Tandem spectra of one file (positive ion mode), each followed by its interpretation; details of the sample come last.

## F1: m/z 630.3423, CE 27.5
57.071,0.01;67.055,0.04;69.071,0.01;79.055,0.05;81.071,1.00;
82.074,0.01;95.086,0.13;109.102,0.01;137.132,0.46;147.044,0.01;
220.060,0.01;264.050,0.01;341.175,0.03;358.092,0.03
Candidate ion formulas, none certain: C38H48NO7+ (score 0.67, explains 83%). If right, neutral C38H47NO7, [M+H]+. Assuming C38H48NO7+: fragments: 137.132 C10H17+, 95.086 C7H11+, 81.071 C6H9+, 79.055 C6H7+.

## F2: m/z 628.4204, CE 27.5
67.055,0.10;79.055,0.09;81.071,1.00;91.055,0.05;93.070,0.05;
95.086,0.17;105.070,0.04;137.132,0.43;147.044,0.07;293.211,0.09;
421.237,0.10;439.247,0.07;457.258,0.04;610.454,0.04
Tentative composition C37H58NO7+.
Assigned peaks: m/z 439.247 C27H35O5+; m/z 293.211 C18H29O3+; m/z 147.044 C9H7O2+; m/z 137.132 C10H17+; m/z 95.086 C7H11+; m/z 93.070 C7H9+; m/z 91.055 C7H7+; m/z 81.071 C6H9+; m/z 79.055 C6H7+; m/z 67.055 C5H7+

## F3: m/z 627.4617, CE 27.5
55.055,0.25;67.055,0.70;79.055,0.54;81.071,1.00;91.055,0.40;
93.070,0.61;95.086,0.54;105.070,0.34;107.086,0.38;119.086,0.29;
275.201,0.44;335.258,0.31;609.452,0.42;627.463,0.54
Tentative composition C39H63O6+.
Assigned peaks: m/z 627.463 C39H63O6+ precursor; m/z 609.452 C39H61O5+; m/z 335.258 C21H35O3+; m/z 275.201 C18H27O2+; m/z 119.086 C9H11+; m/z 107.086 C8H11+; m/z 105.070 C8H9+; m/z 95.086 C7H11+; m/z 93.070 C7H9+; m/z 91.055 C7H7+; m/z 81.071 C6H9+; m/z 79.055 C6H7+; m/z 67.055 C5H7+; m/z 55.055 C4H7+

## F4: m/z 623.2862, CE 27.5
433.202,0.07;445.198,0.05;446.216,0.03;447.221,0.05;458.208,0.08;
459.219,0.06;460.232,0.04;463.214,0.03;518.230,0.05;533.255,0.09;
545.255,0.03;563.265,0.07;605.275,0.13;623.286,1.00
Tentative composition C36H39N4O6+.
Assigned peaks: m/z 623.286 C36H39N4O6+ precursor; m/z 605.275 C36H37N4O5+; m/z 563.265 C34H35N4O4+; m/z 545.255 C34H33N4O3+; m/z 533.255 C33H33N4O3+; m/z 518.230 C29H32N3O6+; m/z 460.232 C23H32N4O6+•; m/z 458.208 C27H28N3O4+; m/z 447.221 C31H29NO2+•; m/z 446.216 C22H30N4O6+•

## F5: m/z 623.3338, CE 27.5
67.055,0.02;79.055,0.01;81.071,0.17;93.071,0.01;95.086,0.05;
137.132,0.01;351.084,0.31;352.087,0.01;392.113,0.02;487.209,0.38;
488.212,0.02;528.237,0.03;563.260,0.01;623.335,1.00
Small ions: 95.086 C7H11+, 81.071 C6H9+, 67.055 C5H7+. Candidate ion formulas, none certain: C35H47N2O8+ (score 0.08, explains 70%).

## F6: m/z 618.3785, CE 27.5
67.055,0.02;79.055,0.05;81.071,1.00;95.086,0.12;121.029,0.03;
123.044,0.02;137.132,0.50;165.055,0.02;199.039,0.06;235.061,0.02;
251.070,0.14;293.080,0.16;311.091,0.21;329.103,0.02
C38H52NO6+; most likely C38H48O6 as [M+NH4]+. No structure assigned.
Assigned peaks: m/z 311.091 C18H15O5+; m/z 293.080 C18H13O4+; m/z 251.070 C16H11O3+; m/z 199.039 C12H7O3+; m/z 137.132 C10H17+; m/z 95.086 C7H11+; m/z 81.071 C6H9+; m/z 79.055 C6H7+
Possible structures for C38H48O6 [M+NH4]+ (probability): CC1(C)C2CCC1(C)C(OC(=O)C1C(c3ccc(O)cc3)C(C(=O)OC3CC4CCC3(C)C4(C)C)C1c1ccc(O)cc1)C2 (in silico): 17%; other: 83%

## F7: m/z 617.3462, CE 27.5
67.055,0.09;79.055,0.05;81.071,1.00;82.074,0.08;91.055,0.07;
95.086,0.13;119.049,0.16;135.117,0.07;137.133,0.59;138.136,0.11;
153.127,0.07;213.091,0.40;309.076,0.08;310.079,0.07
Small ions: 153.127 C10H17O+, 137.133 C10H17+, 135.117 C10H15+, 95.086 C7H11+, 91.055 C7H7+, 81.071 C6H9+. Candidate ion formulas, none certain: C38H49O7+ (score 0.24, explains 76%).

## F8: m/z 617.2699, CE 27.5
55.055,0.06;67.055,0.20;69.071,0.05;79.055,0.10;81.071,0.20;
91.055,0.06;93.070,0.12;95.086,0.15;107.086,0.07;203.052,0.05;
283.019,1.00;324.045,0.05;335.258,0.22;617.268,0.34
Tentatively the lipid LPI 18:3 (C27H47O12P, [M+Na]+).
Assigned peaks: m/z 617.268 C27H47NaO12P+ precursor; m/z 335.258 C21H35O3+; m/z 283.019 C6H13NaO9P+; m/z 203.052 C6H12NaO6+; m/z 107.086 C8H11+; m/z 95.086 C7H11+; m/z 93.070 C7H9+; m/z 91.055 C7H7+; m/z 81.071 C6H9+; m/z 79.055 C6H7+; m/z 69.071 C5H9+; m/z 67.055 C5H7+; m/z 55.055 C4H7+

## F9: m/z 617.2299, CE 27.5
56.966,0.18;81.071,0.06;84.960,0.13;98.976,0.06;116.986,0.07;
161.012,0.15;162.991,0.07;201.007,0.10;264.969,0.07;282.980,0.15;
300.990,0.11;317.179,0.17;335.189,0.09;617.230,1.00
Small ions: 81.071 C6H9+.

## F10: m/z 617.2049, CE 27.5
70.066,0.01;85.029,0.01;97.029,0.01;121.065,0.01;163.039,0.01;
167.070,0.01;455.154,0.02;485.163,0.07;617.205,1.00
Tentative composition C25H38NaO16+.
Assigned peaks: m/z 617.205 C25H38NaO16+ precursor; m/z 485.163 C20H30NaO12+; m/z 455.154 C19H28NaO11+; m/z 167.070 C9H11O3+; m/z 163.039 C9H7O3+; m/z 121.065 C8H9O+; m/z 97.029 C5H5O2+; m/z 85.029 C4H5O2+

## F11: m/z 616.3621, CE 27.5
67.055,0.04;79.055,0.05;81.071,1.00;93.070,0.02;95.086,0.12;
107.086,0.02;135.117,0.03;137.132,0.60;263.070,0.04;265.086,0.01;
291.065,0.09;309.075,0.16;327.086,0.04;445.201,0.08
Small ions: 137.132 C10H17+, 95.086 C7H11+, 81.071 C6H9+, 79.055 C6H7+. Candidate ion formulas, none certain: C31H55NO9P+ (score 0.16, explains 94%); C38H50NO6+ (score 0.14, explains 94%).

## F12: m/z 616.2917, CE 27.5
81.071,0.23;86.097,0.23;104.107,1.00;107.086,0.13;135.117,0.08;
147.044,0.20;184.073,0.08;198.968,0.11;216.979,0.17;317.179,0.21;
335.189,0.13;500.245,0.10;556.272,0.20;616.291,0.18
Neutral losses: C2H4O2 to 556.272. Small ions: 135.117 C10H15+, 107.086 C8H11+, 104.107 C5H14NO+, 86.097 C5H12N+, 81.071 C6H9+.

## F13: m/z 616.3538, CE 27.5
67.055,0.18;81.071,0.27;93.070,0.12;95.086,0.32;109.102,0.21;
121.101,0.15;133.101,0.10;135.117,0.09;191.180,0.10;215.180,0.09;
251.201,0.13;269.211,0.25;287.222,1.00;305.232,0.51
Candidate ion formulas, none certain: C27H54NO14+ (score 0.61, explains 88%). If right, neutral C27H50O14, [M+NH4]+. Assuming C27H54NO14+: fragments: 305.232 C16H33O5+, 287.222 C16H31O4+, 269.211 C16H29O3+, 251.201 C16H27O2+, 215.180 C16H23+, 191.180 C14H23+, 135.117 C10H15+, 133.101 C10H13+, 121.101 C9H13+, 109.102 C8H13+, 95.086 C7H11+, 93.070 C7H9+, 81.071 C6H9+, 67.055 C5H7+.

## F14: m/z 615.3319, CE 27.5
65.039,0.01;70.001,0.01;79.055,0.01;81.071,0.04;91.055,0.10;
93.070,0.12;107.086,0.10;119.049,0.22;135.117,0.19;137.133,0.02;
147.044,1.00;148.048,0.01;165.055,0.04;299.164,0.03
Tentative composition C38H47O7+.
Assigned peaks: m/z 165.055 C9H9O3+; m/z 147.044 C9H7O2+; m/z 135.117 C10H15+; m/z 119.049 C8H7O+; m/z 107.086 C8H11+; m/z 93.070 C7H9+; m/z 91.055 C7H7+

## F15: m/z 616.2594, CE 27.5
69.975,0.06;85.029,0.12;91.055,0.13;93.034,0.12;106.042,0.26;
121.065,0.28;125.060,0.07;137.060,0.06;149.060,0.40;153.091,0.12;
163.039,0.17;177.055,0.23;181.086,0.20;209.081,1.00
Tentatively COc1cc(C=CCO)cc(OC)c1OC(CO)C(O)c1cc(OC)c(OC2OC(CO)C(O)C(O)C2O)c(OC)c1 or a related isomer (C28H38O14, [M+NH4]+).
Assigned peaks: m/z 209.081 C11H13O4+; m/z 181.086 C10H13O3+; m/z 177.055 C10H9O3+; m/z 163.039 C9H7O3+; m/z 153.091 C9H13O2+; m/z 149.060 C9H9O2+; m/z 137.060 C8H9O2+; m/z 125.060 C7H9O2+; m/z 121.065 C8H9O+; m/z 106.042 C7H6O+•; m/z 93.034 C6H5O+; m/z 91.055 C7H7+; m/z 85.029 C4H5O2+

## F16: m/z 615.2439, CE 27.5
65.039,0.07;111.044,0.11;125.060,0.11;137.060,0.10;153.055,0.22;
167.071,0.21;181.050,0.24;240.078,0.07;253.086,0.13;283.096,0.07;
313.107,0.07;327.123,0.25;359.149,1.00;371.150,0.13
C32H39O12+; most likely C32H38O12 as [M+H]+. No structure assigned.
Assigned peaks: m/z 371.150 C21H23O6+; m/z 359.149 C20H23O6+; m/z 327.123 C19H19O5+; m/z 313.107 C18H17O5+; m/z 283.096 C17H15O4+; m/z 253.086 C16H13O3+; m/z 181.050 C9H9O4+; m/z 167.071 C9H11O3+; m/z 153.055 C8H9O3+; m/z 137.060 C8H9O2+; m/z 125.060 C7H9O2+; m/z 111.044 C6H7O2+; m/z 65.039 C5H5+
Possible structures for C32H38O12 [M+H]+ (probability): COc1cc(C(=O)C(CO)Oc2c(OC)cc(C3Oc4c(OC)cc(CCCO)cc4C3CO)cc2OC)cc(OC)c1O (in silico): 21%; other: 79%

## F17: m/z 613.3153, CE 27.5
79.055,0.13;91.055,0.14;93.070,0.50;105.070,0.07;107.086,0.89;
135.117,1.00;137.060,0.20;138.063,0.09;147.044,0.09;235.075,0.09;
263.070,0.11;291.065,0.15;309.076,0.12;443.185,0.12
Candidate ion formulas, none certain: C38H45O7+ (score 0.81, explains 89%). If right, neutral C38H44O7, [M+H]+. Assuming C38H45O7+: peaks explained: 443.185 C28H27O5+, 309.076 C18H13O5+, 291.065 C18H11O4+, 263.070 C17H11O3+, 235.075 C16H11O2+, 147.044 C9H7O2+, 137.060 C8H9O2+, 135.117 C10H15+, 107.086 C8H11+, 105.070 C8H9+, 93.070 C7H9+, 91.055 C7H7+, 79.055 C6H7+.

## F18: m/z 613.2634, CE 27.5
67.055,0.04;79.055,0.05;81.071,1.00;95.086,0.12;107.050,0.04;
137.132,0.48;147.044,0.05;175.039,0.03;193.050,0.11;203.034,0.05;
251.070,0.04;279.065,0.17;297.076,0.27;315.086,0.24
Tentative composition C33H41O11+.
Assigned peaks: m/z 315.086 C17H15O6+; m/z 297.076 C17H13O5+; m/z 279.065 C17H11O4+; m/z 251.070 C16H11O3+; m/z 203.034 C11H7O4+; m/z 193.050 C10H9O4+; m/z 147.044 C9H7O2+; m/z 137.132 C10H17+; m/z 107.050 C7H7O+; m/z 95.086 C7H11+; m/z 81.071 C6H9+; m/z 79.055 C6H7+; m/z 67.055 C5H7+

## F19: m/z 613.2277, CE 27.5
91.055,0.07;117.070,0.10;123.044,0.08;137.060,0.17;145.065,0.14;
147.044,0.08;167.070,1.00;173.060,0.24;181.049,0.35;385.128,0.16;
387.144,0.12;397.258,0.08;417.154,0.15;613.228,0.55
Tentative composition C32H37O12+. Likely class: Furanoid lignans.
Assigned peaks: m/z 613.228 C32H37O12+ precursor; m/z 417.154 C22H25O8+; m/z 387.144 C21H23O7+; m/z 385.128 C21H21O7+; m/z 181.049 C9H9O4+; m/z 173.060 C11H9O2+; m/z 167.070 C9H11O3+; m/z 147.044 C9H7O2+; m/z 145.065 C10H9O+; m/z 137.060 C8H9O2+; m/z 123.044 C7H7O2+; m/z 117.070 C9H9+; m/z 91.055 C7H7+

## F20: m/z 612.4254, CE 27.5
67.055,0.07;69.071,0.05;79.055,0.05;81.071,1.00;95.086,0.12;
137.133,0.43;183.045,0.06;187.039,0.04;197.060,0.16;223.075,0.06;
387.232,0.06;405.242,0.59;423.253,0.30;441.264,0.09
Tentative composition C37H58NO6+.
Assigned peaks: m/z 441.264 C27H37O5+; m/z 423.253 C27H35O4+; m/z 223.075 C15H11O2+; m/z 197.060 C13H9O2+; m/z 183.045 C12H7O2+; m/z 137.133 C10H17+; m/z 95.086 C7H11+; m/z 81.071 C6H9+; m/z 79.055 C6H7+; m/z 69.071 C5H9+; m/z 67.055 C5H7+
Possible structures for C37H54O6 [M+NH4]+ (probability): CC(C)=CCCC1(C)C(CC=C(C)C)CC2(CC=C(C)C)C(=O)C1(C(=O)C(C)C)C(=O)C(CC=C(C)C)=C2OCC(=O)O: 39%; other: 61%

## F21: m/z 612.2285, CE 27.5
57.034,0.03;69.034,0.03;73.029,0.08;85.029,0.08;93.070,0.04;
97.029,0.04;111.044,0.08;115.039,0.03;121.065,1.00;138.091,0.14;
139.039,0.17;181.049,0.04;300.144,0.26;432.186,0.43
Tentative composition C28H38NO14+.
Assigned peaks: m/z 432.186 C19H30NO10+; m/z 300.144 C14H22NO6+; m/z 181.049 C9H9O4+; m/z 139.039 C7H7O3+; m/z 121.065 C8H9O+; m/z 111.044 C6H7O2+; m/z 97.029 C5H5O2+; m/z 85.029 C4H5O2+; m/z 73.029 C3H5O2+

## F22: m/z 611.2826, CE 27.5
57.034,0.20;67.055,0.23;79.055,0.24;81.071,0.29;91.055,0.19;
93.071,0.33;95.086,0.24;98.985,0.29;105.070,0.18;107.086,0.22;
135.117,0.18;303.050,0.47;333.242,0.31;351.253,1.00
Tentatively the lipid PI 18:2 (C27H47O13P, [M+H]+).
Assigned peaks: m/z 351.253 C21H35O4+; m/z 333.242 C21H33O3+; m/z 303.050 C15H11O7+; m/z 135.117 C10H15+; m/z 107.086 C8H11+; m/z 105.070 C8H9+; m/z 98.985 H4O4P+; m/z 95.086 C7H11+; m/z 93.071 C7H9+; m/z 91.055 C7H7+; m/z 81.071 C6H9+; m/z 79.055 C6H7+; m/z 67.055 C5H7+; m/z 57.034 C3H5O+

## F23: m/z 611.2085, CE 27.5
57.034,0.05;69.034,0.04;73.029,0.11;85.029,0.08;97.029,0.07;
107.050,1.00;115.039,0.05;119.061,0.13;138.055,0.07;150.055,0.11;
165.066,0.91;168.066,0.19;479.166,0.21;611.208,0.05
Neutral losses: C5H8O4 to 479.166. Candidate ion formulas, none certain: C27H35N2O14+ (score 0.61, explains 88%). Assuming C27H35N2O14+: assigned ions: 479.166 C22H27N2O10+, 168.066 C8H10NO3+, 165.066 C8H9N2O2+, 150.055 C8H8NO2+, 138.055 C7H8NO2+, 119.061 C7H7N2+, 115.039 C5H7O3+, 107.050 C7H7O+, 97.029 C5H5O2+, 85.029 C4H5O2+, 73.029 C3H5O2+, 69.034 C4H5O+, 57.034 C3H5O+.

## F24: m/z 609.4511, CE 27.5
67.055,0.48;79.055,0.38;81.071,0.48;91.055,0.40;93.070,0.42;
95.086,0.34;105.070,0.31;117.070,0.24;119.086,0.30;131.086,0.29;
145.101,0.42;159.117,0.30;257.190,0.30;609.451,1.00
Tentative composition C39H61O5+.
Assigned peaks: m/z 609.451 C39H61O5+ precursor; m/z 257.190 C18H25O+; m/z 159.117 C12H15+; m/z 145.101 C11H13+; m/z 131.086 C10H11+; m/z 119.086 C9H11+; m/z 117.070 C9H9+; m/z 105.070 C8H9+; m/z 95.086 C7H11+; m/z 93.070 C7H9+; m/z 91.055 C7H7+; m/z 81.071 C6H9+; m/z 79.055 C6H7+; m/z 67.055 C5H7+

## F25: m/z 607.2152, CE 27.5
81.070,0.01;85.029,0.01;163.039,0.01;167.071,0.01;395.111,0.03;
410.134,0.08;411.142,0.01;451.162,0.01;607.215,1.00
C31H36NaO11+; most likely C31H36O11 as [M+Na]+. No structure assigned. Likely class: Furanoid lignans.
Assigned peaks: m/z 607.215 C31H36NaO11+ precursor; m/z 451.162 C22H27O10+; m/z 411.142 C21H24NaO7+; m/z 410.134 C21H23NaO7+•; m/z 395.111 C20H20NaO7+; m/z 167.071 C9H11O3+; m/z 163.039 C9H7O3+; m/z 85.029 C4H5O2+; m/z 81.070 C6H9+
Possible structures for C31H36O11 [M+Na]+ (probability): buddlenol B, COc1cc(C(O)C(CO)Oc2c(OC)cc(C3Oc4c(OC)cc(C=CCO)cc4C3CO)cc2OC)ccc1O: 25%; Hedyotol C, COc1cc(C(O)C(CO)Oc2c(OC)cc(C3OCC4C(c5ccc(O)c(OC)c5)OCC34)cc2OC)ccc1O: 23%; other: 52%

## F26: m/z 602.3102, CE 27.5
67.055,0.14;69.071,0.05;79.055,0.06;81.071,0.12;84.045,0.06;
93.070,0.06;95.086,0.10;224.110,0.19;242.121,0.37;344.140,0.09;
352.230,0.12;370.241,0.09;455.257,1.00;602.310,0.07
Small ions: 95.086 C7H11+, 93.070 C7H9+, 84.045 C4H6NO+, 81.071 C6H9+, 79.055 C6H7+.

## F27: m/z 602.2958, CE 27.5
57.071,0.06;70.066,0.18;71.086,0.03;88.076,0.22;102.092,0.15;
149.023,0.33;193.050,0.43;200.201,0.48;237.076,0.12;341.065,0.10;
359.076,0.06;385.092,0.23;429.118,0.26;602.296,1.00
Candidate ion formulas, none certain: C32H44NO10+ (score 0.90, explains 80%). If right, neutral C32H43NO10, [M+H]+. Assuming C32H44NO10+: assigned ions: 429.118 C22H21O9+, 385.092 C20H17O8+, 359.076 C18H15O8+, 341.065 C18H13O7+, 237.076 C12H13O5+, 200.201 C12H26NO+, 193.050 C10H9O4+, 149.023 C8H5O3+, 102.092 C5H12NO+, 88.076 C4H10NO+, 71.086 C5H11+, 70.066 C4H8N+, 57.071 C4H9+.

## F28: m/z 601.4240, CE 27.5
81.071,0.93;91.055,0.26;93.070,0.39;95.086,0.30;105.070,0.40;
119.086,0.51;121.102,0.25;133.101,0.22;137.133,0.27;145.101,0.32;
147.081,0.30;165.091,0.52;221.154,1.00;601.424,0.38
Candidate ion formulas, none certain: C40H57O4+ (score 0.64, explains 100%). If right, neutral C40H56O4, [M+H]+. Assuming C40H57O4+: peaks explained: 221.154 C14H21O2+, 165.091 C10H13O2+, 147.081 C10H11O+, 145.101 C11H13+, 137.133 C10H17+, 133.101 C10H13+, 121.102 C9H13+, 119.086 C9H11+, 105.070 C8H9+, 95.086 C7H11+, 93.070 C7H9+, 91.055 C7H7+, 81.071 C6H9+.

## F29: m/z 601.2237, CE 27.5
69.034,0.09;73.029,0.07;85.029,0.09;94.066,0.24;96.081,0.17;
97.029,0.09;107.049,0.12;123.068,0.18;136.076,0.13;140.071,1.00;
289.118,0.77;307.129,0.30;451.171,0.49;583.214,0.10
Small ions: 140.071 C7H10NO2+, 136.076 C8H10NO+, 107.049 C7H7O+, 97.029 C5H5O2+, 96.081 C6H10N+, 94.066 C6H8N+, 85.029 C4H5O2+. Candidate ion formulas, none certain: C26H37N2O14+ (score 0.50, explains 87%).

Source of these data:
Species named by the depositors: Michelia maudiae
Mass spectrometer: Q Exactive
Title: Reference metabolome of Michelia maudiae, several tissues, redundant spectra removed
